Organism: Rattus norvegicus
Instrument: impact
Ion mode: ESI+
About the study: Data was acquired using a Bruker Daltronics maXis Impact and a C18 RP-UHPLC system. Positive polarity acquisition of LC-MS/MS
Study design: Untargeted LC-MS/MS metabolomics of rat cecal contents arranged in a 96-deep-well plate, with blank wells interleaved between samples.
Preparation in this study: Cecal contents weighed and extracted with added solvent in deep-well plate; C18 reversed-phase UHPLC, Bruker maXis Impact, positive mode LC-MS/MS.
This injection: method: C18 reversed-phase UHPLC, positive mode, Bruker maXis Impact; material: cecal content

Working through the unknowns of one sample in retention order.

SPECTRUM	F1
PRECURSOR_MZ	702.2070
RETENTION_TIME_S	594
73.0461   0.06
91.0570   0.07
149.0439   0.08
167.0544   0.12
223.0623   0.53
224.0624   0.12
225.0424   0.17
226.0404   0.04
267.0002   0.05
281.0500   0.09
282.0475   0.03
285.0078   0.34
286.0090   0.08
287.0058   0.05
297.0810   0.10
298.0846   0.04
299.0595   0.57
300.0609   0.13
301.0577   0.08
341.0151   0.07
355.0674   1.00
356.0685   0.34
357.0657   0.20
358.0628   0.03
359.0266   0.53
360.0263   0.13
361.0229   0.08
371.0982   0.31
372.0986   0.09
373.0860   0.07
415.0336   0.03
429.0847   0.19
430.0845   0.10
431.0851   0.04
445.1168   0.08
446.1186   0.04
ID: Reads as siloxane background ion. Confidence 0.95.

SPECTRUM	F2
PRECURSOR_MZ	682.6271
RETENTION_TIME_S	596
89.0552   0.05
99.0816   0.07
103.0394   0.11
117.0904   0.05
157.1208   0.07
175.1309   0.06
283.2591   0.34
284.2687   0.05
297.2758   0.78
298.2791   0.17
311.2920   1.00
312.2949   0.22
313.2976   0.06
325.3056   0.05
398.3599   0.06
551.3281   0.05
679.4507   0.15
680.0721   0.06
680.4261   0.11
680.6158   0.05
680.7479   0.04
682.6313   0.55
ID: Fragments with one fitting formula: 103.0394 C4H7O3+, 99.0816 C6H11O+. Formula: undetermined. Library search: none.

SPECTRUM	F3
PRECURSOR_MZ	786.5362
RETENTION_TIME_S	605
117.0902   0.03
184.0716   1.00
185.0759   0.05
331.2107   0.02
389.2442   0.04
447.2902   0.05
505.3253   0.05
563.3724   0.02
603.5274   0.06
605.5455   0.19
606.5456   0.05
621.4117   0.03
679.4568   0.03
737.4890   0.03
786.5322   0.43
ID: Best ion formula, uncertain: C42H77NO10P+.

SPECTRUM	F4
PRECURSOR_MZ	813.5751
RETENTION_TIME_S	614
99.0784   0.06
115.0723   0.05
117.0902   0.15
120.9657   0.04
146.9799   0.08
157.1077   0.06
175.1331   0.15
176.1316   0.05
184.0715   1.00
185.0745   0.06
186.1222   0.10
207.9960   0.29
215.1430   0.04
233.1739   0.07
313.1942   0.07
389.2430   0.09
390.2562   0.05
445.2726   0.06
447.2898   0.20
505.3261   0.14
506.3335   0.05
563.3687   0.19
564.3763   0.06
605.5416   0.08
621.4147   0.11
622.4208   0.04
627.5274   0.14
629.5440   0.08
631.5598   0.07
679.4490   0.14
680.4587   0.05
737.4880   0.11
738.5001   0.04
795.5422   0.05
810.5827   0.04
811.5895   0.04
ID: Best ion formula, uncertain: C44H82N2O9P+.

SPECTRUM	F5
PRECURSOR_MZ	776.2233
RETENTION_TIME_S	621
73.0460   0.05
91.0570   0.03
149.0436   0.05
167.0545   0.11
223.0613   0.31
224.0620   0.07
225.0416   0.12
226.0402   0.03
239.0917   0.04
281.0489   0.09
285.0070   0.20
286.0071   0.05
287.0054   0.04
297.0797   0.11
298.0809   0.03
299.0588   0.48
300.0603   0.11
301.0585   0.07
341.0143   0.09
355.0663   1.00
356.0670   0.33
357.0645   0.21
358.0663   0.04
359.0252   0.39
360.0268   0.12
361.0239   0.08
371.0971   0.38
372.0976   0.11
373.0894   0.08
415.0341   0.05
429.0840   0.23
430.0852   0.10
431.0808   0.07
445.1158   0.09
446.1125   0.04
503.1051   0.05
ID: Reads as siloxane background ion. Confidence 0.95.

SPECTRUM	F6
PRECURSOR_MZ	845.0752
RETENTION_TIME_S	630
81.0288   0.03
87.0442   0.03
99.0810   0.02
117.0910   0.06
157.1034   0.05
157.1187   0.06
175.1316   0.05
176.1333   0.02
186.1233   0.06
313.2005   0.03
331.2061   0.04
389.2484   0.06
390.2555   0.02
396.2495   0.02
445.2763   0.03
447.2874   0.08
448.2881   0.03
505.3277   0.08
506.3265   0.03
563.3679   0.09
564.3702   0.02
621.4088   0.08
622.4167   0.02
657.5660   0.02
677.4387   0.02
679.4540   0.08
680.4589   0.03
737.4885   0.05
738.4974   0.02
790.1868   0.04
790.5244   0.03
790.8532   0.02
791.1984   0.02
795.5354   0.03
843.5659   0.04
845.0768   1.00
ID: Fragments with one fitting formula: 99.0810 C6H11O+, 87.0442 C4H7O2+. Formula: undetermined. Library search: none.

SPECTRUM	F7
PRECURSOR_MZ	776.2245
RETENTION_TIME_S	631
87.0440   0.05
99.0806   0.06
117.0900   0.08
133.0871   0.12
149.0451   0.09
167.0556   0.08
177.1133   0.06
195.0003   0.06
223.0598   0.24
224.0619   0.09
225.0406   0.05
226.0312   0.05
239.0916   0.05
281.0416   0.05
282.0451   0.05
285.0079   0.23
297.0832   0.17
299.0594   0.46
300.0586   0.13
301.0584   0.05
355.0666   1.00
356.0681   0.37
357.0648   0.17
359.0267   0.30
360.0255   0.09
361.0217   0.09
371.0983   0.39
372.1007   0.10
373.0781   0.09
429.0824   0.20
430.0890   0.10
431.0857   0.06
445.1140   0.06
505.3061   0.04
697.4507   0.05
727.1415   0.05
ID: Reads as siloxane background ion. Confidence 0.95.

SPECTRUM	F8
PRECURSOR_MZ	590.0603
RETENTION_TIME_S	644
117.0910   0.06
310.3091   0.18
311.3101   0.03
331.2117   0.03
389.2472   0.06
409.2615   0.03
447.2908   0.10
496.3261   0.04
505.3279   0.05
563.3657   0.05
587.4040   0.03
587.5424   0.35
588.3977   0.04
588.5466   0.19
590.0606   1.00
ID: Reads as inorganic or metal-containing ion. Confidence 0.80.
